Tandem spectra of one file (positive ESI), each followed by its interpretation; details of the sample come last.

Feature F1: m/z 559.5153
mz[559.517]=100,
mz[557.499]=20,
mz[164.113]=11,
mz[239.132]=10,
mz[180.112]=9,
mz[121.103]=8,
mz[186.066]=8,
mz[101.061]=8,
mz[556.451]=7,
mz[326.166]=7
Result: By mass alone: 101.061 C5H9O2+. No confident formula. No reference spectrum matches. RT = 774 s

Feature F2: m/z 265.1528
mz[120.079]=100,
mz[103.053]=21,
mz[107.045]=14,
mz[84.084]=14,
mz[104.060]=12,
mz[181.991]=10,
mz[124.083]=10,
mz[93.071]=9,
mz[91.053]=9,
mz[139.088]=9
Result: Likely formula C14H20N2O3 ([M+H]+, ion C14H21N2O3+). This scan alone may not settle the call. RT = 175 s.
Chance of each structure for C14H20N2O3 [M+H]+: Phenylalanylvaline, CC(C)C(NC(=O)C(N)Cc1ccccc1)C(=O)O (13%); Valylphenylalanine, CC(C)C(N)C(=O)NC(Cc1ccccc1)C(=O)O (4%); none of these (83%)

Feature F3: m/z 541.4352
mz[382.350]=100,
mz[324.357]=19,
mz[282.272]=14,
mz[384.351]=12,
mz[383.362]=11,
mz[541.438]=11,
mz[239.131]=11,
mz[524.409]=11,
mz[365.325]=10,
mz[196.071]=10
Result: Mass differences fit NH3 to 524.409. No confident formula. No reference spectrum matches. RT = 727 s

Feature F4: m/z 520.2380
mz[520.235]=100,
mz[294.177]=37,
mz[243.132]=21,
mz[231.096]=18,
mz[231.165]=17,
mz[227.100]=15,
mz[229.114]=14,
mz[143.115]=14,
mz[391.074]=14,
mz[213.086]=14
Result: No confident formula. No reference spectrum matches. RT = 175 s

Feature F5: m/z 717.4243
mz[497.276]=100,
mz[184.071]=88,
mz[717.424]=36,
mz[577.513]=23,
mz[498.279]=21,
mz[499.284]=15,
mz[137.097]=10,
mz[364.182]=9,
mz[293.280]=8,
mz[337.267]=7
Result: By mass alone: 137.097 C9H13O+. No confident formula. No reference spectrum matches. RT = 678 s

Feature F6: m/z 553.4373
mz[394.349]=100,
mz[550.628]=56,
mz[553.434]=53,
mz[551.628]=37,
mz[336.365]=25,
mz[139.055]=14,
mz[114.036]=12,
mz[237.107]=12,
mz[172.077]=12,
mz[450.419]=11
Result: No confident formula. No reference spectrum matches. RT = 689 s

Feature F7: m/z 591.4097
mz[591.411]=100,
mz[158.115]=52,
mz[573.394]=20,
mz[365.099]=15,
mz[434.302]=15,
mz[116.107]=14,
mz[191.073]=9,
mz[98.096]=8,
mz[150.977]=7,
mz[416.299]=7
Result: By mass alone: 98.096 C6H12N+. No confident formula. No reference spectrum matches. RT = 17 s

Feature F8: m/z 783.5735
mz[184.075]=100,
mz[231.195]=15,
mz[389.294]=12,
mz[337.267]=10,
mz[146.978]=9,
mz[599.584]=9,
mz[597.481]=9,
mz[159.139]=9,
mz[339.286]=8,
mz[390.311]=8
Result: By mass alone: 159.139 C9H19O2+. No confident formula. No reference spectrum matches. RT = 742 s

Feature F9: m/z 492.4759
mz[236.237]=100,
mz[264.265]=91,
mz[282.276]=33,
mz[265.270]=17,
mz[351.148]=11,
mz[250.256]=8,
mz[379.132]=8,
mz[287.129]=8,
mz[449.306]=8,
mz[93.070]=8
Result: Ion formula probably C32H62NO2+. Another ion of the same compound would help confirm this. Some main peaks are unassigned, so the spectrum may be mixed. RT = 682 s

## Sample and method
Source: Homo sapiens
MS platform: maXis
Study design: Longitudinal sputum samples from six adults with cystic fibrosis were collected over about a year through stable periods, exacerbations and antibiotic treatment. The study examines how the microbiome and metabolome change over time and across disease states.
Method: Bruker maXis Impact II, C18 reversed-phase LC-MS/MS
Material: sputum
Clinical group: cystic fibrosis
Extract: ethyl acetate and methanol
Title: Longitudinal CF Sputum Samples
Tags: Cystic Fibrosis
